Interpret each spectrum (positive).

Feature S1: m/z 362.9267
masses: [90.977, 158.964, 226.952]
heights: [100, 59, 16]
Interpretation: Probably not a sample metabolite as such: salt cluster ion, C5H5O10Na6+. Retention 763 s.

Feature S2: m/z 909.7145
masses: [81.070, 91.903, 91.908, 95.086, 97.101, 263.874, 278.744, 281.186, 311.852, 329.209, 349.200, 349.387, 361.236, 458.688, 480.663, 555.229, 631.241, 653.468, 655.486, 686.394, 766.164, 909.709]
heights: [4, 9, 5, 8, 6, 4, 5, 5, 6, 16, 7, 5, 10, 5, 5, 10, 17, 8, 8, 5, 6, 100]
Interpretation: Small ions: 97.101 C7H13+, 95.086 C7H11+, 81.070 C6H9+. No confident formula. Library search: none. Retention 765 s.

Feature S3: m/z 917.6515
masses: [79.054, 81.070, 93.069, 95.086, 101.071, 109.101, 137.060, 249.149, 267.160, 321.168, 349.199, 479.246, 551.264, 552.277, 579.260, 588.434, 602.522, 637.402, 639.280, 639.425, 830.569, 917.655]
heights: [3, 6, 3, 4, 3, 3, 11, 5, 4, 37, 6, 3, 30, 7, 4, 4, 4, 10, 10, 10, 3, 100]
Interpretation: Small ions: 109.101 C8H13+, 101.071 C4H9N2O+, 95.086 C7H11+, 93.069 C7H9+, 81.070 C6H9+, 79.054 C6H7+. No confident formula. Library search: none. Retention 765 s.

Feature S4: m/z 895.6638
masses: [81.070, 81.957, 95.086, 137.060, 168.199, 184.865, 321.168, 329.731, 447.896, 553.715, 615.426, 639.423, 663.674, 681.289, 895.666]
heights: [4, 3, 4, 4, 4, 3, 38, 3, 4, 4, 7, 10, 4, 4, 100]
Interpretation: Small ions: 95.086 C7H11+, 81.070 C6H9+. No confident formula. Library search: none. Retention 766 s.

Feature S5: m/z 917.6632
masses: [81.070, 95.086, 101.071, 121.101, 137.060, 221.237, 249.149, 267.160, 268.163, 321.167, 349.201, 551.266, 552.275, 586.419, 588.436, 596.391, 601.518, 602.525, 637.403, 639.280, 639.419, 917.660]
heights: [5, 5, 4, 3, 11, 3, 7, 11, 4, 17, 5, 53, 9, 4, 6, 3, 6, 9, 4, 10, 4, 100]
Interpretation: The ion is C59H90NaO6+. This ion alone may not settle the call. Retention 767 s.

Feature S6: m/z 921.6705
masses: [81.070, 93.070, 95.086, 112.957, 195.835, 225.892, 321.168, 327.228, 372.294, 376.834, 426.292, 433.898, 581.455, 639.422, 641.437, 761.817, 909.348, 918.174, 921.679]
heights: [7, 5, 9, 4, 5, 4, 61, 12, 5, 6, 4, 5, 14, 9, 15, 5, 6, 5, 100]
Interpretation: Small ions: 95.086 C7H11+, 93.070 C7H9+, 81.070 C6H9+. No confident formula. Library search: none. Retention 768 s.

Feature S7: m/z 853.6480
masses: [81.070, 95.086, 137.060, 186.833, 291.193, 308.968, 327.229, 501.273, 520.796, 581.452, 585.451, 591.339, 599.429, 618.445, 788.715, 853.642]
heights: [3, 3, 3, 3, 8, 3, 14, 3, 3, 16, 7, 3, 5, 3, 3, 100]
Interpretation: Small ions: 95.086 C7H11+, 81.070 C6H9+. No confident formula. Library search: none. Retention 768 s.

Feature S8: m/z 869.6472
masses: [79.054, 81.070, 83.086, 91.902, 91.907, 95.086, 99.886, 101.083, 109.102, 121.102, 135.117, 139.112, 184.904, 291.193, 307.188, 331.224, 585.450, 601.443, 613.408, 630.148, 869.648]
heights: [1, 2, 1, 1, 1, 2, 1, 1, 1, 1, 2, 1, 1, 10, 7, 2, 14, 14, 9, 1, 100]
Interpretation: Small ions: 139.112 C9H15O+, 135.117 C10H15+, 109.102 C8H13+, 95.086 C7H11+, 83.086 C6H11+, 81.070 C6H9+, 79.054 C6H7+. No confident formula. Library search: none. Retention 768 s.

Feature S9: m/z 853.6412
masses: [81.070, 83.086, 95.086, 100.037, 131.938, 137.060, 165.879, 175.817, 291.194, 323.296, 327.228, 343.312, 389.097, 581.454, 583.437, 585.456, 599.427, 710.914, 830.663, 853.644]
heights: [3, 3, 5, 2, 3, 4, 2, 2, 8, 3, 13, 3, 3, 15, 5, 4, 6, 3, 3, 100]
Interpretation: Small ions: 95.086 C7H11+, 83.086 C6H11+, 81.070 C6H9+. No confident formula. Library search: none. Retention 769 s.

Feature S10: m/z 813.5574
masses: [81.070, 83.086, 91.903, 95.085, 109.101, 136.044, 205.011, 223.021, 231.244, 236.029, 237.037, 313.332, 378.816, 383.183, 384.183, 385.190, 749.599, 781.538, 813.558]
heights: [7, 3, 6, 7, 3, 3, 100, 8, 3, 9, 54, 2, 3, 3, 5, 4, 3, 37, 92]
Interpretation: Small ions: 95.085 C7H11+, 81.070 C6H9+. No confident formula. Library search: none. Retention 770 s.

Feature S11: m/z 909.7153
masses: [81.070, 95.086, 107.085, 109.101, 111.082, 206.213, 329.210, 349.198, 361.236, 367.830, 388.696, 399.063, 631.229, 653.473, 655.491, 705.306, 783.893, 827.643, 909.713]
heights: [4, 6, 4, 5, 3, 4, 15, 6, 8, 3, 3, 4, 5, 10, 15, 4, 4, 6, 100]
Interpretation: Small ions: 109.101 C8H13+, 107.085 C8H11+, 95.086 C7H11+, 81.070 C6H9+. No confident formula. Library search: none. Retention 770 s.

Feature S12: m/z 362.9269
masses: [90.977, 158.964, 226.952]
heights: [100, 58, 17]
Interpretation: Probably not a sample metabolite as such: salt cluster ion, C5H5O10Na6+. Retention 770 s.

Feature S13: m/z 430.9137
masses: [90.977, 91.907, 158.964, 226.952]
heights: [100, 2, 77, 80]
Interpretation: Probably not a sample metabolite as such: salt cluster ion, C6H6O12Na7+. Retention 772 s.

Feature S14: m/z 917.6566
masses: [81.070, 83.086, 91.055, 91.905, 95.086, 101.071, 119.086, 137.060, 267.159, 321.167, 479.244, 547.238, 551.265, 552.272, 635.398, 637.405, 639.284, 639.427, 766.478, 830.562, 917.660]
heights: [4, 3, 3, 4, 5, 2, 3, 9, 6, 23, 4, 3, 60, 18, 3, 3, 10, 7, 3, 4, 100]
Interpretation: Small ions: 95.086 C7H11+, 81.070 C6H9+. No confident formula. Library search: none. Retention 772 s.

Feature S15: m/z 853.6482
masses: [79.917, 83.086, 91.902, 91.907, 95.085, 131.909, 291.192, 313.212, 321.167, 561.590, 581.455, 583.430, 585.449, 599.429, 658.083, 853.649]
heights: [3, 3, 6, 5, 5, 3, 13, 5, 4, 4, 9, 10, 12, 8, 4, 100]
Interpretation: Small ions: 95.085 C7H11+, 83.086 C6H11+. No confident formula. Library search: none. Retention 774 s.

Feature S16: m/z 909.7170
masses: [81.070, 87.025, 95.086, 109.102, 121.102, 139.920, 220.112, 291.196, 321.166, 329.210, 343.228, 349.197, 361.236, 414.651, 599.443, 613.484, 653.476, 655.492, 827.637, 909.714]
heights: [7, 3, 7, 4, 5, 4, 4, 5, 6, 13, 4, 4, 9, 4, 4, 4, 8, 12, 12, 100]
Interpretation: Small ions: 109.102 C8H13+, 95.086 C7H11+, 81.070 C6H9+. No confident formula. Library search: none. Retention 776 s.

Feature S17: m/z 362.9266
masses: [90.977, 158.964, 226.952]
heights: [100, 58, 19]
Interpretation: Likely inorganic or metal-containing ion. Retention 776 s.

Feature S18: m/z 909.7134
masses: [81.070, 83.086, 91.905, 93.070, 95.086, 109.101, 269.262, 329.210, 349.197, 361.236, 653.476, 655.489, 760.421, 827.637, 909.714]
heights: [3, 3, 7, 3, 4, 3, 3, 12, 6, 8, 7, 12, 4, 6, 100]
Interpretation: Small ions: 109.101 C8H13+, 95.086 C7H11+, 93.070 C7H9+, 83.086 C6H11+, 81.070 C6H9+. No confident formula. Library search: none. Retention 776 s.

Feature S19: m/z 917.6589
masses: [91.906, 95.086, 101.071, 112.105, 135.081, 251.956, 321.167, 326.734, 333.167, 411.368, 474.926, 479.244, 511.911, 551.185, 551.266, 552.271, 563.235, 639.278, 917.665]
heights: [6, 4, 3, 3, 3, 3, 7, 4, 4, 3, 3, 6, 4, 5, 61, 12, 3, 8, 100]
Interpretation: Small ions: 135.081 C9H11O+, 95.086 C7H11+. No confident formula. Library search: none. Retention 777 s.

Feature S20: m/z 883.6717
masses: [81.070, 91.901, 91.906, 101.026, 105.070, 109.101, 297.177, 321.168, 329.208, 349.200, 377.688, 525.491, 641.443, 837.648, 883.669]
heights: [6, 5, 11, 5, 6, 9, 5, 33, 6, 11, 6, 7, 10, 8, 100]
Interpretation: Small ions: 109.101 C8H13+, 105.070 C8H9+, 81.070 C6H9+. No confident formula. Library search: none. Retention 777 s.

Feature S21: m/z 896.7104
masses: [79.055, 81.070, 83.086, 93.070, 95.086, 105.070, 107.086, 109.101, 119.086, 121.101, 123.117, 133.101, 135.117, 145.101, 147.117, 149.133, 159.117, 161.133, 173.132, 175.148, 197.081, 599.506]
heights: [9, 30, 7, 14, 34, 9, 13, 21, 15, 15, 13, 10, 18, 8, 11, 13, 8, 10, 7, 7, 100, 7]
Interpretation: Ion formula probably C59H94NO5+. Retention 778 s.
Fragment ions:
  m/z 197.081 C10H13O4+
  m/z 175.148 C13H19+
  m/z 173.132 C13H17+
  m/z 161.133 C12H17+
  m/z 159.117 C12H15+
  m/z 149.133 C11H17+
  m/z 147.117 C11H15+
  m/z 145.101 C11H13+
  m/z 135.117 C10H15+
  m/z 133.101 C10H13+
  m/z 123.117 C9H15+
  m/z 119.086 C9H11+
  m/z 109.101 C8H13+
  m/z 107.086 C8H11+
  m/z 105.070 C8H9+
  m/z 95.086 C7H11+
  m/z 93.070 C7H9+
  m/z 83.086 C6H11+
  m/z 81.070 C6H9+
  m/z 79.055 C6H7+

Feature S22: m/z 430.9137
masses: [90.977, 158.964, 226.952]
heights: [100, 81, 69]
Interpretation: Probably not a sample metabolite as such: salt cluster ion, C6H6O12Na7+. Retention 778 s.

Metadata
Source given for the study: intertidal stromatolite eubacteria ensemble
MS platform: Q Exactive
Preparation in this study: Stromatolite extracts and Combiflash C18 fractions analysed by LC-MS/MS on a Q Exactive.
Sample metadata: setting: intertidal pool
Dataset: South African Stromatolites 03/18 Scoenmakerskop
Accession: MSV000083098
